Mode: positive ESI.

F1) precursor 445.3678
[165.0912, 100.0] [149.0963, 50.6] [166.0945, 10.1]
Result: Peaks explained: 165.0912 C10H13O2+, 149.0963 C10H13O+. Ion C29H49O3+, likely [M+H]+ of C29H48O3; structure open. Eluted at 6.0 min.
Ranked candidates for C29H48O3 [M+H]+: Cc1c(C)c2c(c(C)c1O)CC(=O)C(C)(CCCC(C)CCCC(C)CCCC(C)C)O2 (0.06); Cc1c(C)c2c(c(C)c1O)CCC(C)(CCCC(C)CCCC(C)CCCC(C)C=O)O2 (in silico) (0.03); Cc1c(C)c2c(c(C)c1O)CCC(C)(C(=O)CCC(C)CCCC(C)CCCC(C)C)O2 (in silico) (0.03); something else (0.88)

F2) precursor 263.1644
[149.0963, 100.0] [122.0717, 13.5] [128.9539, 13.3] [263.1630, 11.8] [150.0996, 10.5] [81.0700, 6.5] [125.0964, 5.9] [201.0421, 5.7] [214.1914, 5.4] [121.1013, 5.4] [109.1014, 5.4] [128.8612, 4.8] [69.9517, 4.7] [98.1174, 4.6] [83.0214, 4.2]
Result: Fragment formulas: 149.0963 C10H13O+, 125.0964 C8H13O+, 121.1013 C9H13+, 81.0700 C6H9+. Best ion formula, uncertain: C16H23O3+. Eluted at 4.6 min.

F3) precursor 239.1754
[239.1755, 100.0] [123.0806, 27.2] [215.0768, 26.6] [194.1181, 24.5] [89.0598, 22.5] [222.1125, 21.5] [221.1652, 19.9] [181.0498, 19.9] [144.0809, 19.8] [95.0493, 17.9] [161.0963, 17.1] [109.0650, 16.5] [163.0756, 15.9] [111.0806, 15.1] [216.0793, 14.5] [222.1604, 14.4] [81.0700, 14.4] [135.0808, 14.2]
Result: Assigned ions: 221.1652 C13H21N2O+, 194.1181 C11H16NO2+, 161.0963 C11H13O+, 144.0809 C10H10N+, 123.0806 C8H11O+, 95.0493 C6H7O+. Best ion formula, uncertain: C13H23N2O2+. Eluted at 2.7 min.

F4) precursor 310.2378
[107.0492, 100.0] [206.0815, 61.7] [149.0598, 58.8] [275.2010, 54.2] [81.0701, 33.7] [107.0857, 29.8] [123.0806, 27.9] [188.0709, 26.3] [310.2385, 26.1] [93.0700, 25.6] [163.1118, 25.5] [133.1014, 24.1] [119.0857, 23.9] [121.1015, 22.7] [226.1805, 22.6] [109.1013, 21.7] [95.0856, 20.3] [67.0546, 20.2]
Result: Main product ions: 275.2010 C18H27O2+, 149.0598 C9H9O2+, 123.0806 C8H11O+, 107.0857 C8H11+, 107.0492 C7H7O+, 81.0701 C6H9+. Best ion formula, uncertain: C18H32NO3+. Eluted at 3.7 min.

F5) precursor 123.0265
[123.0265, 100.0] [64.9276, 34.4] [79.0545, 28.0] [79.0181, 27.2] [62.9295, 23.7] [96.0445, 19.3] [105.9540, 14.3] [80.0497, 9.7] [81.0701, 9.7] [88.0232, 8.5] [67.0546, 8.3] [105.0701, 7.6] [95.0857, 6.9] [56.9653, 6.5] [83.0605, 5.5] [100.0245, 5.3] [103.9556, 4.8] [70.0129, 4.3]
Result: Unknown. Eluted at 4.0 min.

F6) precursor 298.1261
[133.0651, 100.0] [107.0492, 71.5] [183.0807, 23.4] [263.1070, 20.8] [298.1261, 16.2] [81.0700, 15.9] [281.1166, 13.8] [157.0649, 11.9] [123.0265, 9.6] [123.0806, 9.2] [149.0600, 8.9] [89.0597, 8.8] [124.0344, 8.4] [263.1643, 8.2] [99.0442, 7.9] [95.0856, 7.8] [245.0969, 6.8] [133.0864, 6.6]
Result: Fragment formulas: 183.0807 C13H11O+, 157.0649 C11H9O+, 133.0651 C9H9O+, 123.0265 C7H7S+, 107.0492 C7H7O+, 81.0700 C6H9+. Best ion formula, uncertain: C18H20NOS+. Eluted at 3.9 min.

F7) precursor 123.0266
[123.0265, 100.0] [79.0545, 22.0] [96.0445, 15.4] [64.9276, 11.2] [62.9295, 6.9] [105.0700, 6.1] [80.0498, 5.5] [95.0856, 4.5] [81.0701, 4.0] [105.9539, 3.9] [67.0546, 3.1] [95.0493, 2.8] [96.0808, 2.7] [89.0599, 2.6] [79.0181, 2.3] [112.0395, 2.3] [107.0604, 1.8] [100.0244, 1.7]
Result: Not annotated. Eluted at 2.1 min.

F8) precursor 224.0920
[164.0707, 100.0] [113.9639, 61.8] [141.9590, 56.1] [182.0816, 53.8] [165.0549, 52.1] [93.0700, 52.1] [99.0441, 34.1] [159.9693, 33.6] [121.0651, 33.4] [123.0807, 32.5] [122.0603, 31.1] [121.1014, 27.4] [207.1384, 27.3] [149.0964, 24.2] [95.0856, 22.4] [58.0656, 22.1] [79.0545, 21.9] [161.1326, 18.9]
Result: Fragment formulas: 182.0816 C9H12NO3+, 165.0549 C9H9O3+, 164.0707 C9H10NO2+. Best ion formula, uncertain: C11H14NO4+. Eluted at 2.4 min.

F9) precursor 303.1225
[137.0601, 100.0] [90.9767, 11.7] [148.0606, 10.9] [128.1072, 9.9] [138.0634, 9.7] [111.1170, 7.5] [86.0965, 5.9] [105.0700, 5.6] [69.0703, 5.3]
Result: Main product ions: 137.0601 C8H9O2+, 105.0700 C8H9+. Ion C17H19O5+, likely [M+H]+ of C17H18O5; structure open. Eluted at 2.1 min.

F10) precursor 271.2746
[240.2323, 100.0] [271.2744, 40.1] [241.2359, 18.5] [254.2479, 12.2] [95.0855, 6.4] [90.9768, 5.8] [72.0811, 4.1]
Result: Fragment formulas: 254.2479 C16H32NO+, 240.2323 C15H30NO+, 95.0855 C7H11+, 72.0811 C4H10N+. Tentatively N-[3-(methylamino)propyl]dodecanamide, CCCCCCCCCCCC(=O)NCCCNC or a related isomer (C16H34N2O, [M+H]+). Eluted at 4.3 min.
Ranked candidates for C16H34N2O [M+H]+: N-[3-(methylamino)propyl]dodecanamide, CCCCCCCCCCCC(=O)NCCCNC (0.60); something else (0.40)

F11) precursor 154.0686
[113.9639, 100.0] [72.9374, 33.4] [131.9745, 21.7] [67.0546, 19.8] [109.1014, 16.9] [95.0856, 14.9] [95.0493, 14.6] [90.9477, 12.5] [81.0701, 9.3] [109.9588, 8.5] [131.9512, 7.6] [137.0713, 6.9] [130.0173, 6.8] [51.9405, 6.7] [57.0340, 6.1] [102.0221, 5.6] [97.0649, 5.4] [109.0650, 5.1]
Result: Fragments with one fitting formula: 95.0856 C7H11+, 81.0701 C6H9+, 67.0546 C5H7+. Eluted at 3.9 min.

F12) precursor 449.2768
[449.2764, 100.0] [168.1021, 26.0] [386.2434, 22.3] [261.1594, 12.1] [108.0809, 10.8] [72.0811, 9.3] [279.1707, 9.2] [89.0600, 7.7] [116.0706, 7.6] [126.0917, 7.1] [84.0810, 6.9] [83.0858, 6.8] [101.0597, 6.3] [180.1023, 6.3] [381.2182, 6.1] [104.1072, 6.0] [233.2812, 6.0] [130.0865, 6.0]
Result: Ranked ion formulas (unconfirmed): C23H37N4O5+ (88% of fragment height). Fragments with one fitting formula: 126.0917 C7H12NO+, 116.0706 C5H10NO2+, 108.0809 C7H10N+, 89.0600 C4H9O2+, 72.0811 C4H10N+. Commonly read as 89.0600 (polyethylene glycol unit), though other structures fit. Eluted at 2.7 min.

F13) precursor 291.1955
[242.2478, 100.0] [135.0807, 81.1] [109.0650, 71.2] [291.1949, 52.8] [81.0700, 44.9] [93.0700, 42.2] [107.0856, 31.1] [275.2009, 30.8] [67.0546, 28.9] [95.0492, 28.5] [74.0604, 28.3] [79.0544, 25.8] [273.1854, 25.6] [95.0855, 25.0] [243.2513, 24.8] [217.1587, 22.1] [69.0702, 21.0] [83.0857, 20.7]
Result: Assigned ions: 135.0807 C9H11O+, 109.0650 C7H9O+, 93.0700 C7H9+, 81.0700 C6H9+. Ion formula C18H27O3+; adduct and structure open. Eluted at 4.4 min.

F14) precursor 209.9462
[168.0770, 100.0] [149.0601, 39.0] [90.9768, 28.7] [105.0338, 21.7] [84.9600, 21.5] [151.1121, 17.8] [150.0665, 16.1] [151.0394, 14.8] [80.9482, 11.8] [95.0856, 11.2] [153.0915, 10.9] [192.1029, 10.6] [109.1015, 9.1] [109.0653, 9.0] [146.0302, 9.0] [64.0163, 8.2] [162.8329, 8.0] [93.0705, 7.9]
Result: No annotation. Eluted at 5.7 min.

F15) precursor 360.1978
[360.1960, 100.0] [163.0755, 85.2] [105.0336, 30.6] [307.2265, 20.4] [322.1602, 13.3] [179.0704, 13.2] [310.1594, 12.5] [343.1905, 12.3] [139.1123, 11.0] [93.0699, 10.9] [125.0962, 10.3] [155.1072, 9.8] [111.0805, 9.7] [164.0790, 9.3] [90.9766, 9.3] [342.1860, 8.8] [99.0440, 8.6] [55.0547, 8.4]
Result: Ranked ion formulas (unconfirmed): C24H26NO2+ (68% of fragment height); C12H30N3O9+ (68% of fragment height); C21H27FNO3+ (73% of fragment height). Fragments with one fitting formula: 155.1072 C9H15O2+, 139.1123 C9H15O+, 125.0962 C8H13O+, 111.0805 C7H11O+, 93.0699 C7H9+. Eluted at 4.8 min.

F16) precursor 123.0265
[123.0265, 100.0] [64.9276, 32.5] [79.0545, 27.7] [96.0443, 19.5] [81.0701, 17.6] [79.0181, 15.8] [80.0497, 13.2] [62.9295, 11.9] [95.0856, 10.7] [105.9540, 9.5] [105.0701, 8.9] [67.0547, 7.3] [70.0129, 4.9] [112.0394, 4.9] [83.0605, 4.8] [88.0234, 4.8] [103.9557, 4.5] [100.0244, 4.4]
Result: No annotation. Eluted at 3.3 min.

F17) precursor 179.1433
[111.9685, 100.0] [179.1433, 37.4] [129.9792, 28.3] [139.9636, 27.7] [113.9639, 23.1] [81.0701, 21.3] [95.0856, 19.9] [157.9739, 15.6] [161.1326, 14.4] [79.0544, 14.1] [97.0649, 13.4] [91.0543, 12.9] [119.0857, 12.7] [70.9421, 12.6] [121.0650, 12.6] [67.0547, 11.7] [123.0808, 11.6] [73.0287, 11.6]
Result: Fragments: 161.1326 C12H17+, 97.0649 C6H9O+, 95.0856 C7H11+, 91.0543 C7H7+, 81.0701 C6H9+, 79.0544 C6H7+. Ion formula C12H19O+; adduct and structure open. Some main peaks are unassigned, so the spectrum may be mixed. Eluted at 5.6 min.

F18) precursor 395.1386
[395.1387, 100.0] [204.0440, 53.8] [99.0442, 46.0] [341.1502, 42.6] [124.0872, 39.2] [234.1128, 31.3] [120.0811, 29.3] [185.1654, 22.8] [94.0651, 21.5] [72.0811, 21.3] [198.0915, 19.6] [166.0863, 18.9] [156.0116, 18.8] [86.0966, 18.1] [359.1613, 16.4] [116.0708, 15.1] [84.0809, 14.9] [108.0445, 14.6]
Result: Mass differences fit HCl to 359.1613. Fragments with one fitting formula: 124.0872 C6H10N3+, 120.0811 C8H10N+, 99.0442 C5H7O2+, 94.0651 C6H8N+, 72.0811 C4H10N+. Commonly read as 120.0811 (phenylalanine immonium), though other structures fit. Eluted at 2.4 min.

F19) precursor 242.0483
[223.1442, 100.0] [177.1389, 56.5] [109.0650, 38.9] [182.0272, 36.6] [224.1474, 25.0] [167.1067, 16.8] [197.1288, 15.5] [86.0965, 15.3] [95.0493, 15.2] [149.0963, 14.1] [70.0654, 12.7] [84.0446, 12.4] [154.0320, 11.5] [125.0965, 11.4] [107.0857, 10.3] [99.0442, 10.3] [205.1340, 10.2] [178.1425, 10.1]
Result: Mass differences fit C2H4O2 to 182.0272. Fragments with one fitting formula: 109.0650 C7H9O+, 107.0857 C8H11+, 95.0493 C6H7O+, 84.0446 C4H6NO+, 70.0654 C4H8N+. Eluted at 2.0 min.

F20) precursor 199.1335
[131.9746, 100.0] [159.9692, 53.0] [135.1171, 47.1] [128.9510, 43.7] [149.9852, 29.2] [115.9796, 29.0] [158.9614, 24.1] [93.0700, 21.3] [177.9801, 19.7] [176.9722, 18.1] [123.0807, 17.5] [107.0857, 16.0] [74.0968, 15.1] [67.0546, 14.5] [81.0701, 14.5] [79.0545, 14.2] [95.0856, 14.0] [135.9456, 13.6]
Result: Best ion formula, uncertain: C11H19O3+. Possibly formed in the source. Some main peaks are unassigned, so the spectrum may be mixed. Eluted at 4.7 min.

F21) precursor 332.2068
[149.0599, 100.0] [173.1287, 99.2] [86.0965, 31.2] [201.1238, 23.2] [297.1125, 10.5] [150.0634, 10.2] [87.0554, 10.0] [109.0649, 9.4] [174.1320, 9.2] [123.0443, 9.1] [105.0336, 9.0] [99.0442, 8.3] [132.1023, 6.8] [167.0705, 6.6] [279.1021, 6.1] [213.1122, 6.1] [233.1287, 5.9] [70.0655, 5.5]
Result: Best ion formula, uncertain: C16H30NO6+. This ion alone may not settle the call. Some main peaks are unassigned, so the spectrum may be mixed. Eluted at 2.6 min.

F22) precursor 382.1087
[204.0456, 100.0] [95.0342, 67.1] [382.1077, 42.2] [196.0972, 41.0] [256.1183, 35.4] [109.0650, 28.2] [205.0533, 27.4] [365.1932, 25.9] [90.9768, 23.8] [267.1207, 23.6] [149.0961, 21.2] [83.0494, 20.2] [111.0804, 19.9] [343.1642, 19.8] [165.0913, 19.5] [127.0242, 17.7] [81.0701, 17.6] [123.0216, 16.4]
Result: Fragments with one fitting formula: 149.0961 C10H13O+, 111.0804 C7H11O+, 109.0650 C7H9O+, 83.0494 C5H7O+, 81.0701 C6H9+. Eluted at 3.3 min.

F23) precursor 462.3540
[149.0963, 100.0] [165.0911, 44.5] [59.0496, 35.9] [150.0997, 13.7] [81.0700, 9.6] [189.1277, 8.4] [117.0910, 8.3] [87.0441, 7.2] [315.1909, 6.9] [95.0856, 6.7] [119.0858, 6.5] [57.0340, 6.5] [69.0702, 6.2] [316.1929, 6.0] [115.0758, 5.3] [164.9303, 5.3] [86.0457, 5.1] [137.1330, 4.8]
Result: Fragments with one fitting formula: 149.0963 C10H13O+, 117.0910 C6H13O2+, 87.0441 C4H7O2+, 81.0700 C6H9+, 59.0496 C3H7O+. Eluted at 5.7 min.

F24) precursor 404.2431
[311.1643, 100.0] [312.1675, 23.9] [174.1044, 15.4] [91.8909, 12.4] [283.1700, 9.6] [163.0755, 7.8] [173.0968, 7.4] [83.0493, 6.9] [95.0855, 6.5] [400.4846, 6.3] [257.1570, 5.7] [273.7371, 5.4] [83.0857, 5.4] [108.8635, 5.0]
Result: Ranked ion formulas (unconfirmed): C23H34NO5+ (63% of fragment height). Fragments with one fitting formula: 95.0855 C7H11+, 83.0857 C6H11+, 83.0493 C5H7O+. Eluted at 5.0 min.

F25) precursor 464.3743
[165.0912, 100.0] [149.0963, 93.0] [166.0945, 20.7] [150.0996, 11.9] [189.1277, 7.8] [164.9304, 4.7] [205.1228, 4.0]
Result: Fragment formulas: 165.0912 C10H13O2+, 149.0963 C10H13O+. Best ion formula, uncertain: C28H50NO4+. Eluted at 6.0 min.
Ranked candidates for C28H46O4 [M+NH4]+: CCC(Oc1c(C)c(C)c2c(c1C)CCC(C)(CCCC(C)CCCC(C)C)O2)C(=O)O (0.06); CCOC(=O)CCC(C)CCCC(C)CCCC1(C)CCc2c(C)c(O)c(C)c(C)c2O1 (in silico) (0.04); something else (0.90)

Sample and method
Species: Homo sapiens
Instrument: Q Exactive
Study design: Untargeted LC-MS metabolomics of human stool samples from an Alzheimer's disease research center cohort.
Run details: material: stool
Dataset: U19 Stanford ADRC Samples
Tags: metabolomics, stool samples
MassIVE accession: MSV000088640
